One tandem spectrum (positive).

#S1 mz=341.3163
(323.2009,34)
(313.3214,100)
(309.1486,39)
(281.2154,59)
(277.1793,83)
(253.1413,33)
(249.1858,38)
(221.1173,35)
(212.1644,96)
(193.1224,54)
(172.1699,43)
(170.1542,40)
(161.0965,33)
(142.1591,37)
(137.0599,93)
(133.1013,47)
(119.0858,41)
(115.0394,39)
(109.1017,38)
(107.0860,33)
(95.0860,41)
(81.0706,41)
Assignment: Ion C20H41N2O2+, likely [M+H]+ of C20H40N2O2; structure open. This scan alone may not settle the call. Estimated probability 0.86. Observed at 10.6 min.
Annotated peaks: 81.0706: C6H9+ | 95.0860: C7H11+ | 107.0860: C8H11+ | 109.1017: C8H13+ | 119.0858: C9H11+ | 133.1013: C10H13+ | 137.0599: C8H9O2+ | 142.1591: C9H20N+ | 161.0965: C11H13O+ | 170.1542: C10H20NO+ | 172.1699: C10H22NO+ | 212.1644: C12H22NO2+

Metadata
Source given for the study: environmental samples
Acquired on: Q Exactive
Preparation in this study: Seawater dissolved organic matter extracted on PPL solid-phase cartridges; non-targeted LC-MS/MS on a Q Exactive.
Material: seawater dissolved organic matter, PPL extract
Extract: PPL solid-phase extraction
Setting: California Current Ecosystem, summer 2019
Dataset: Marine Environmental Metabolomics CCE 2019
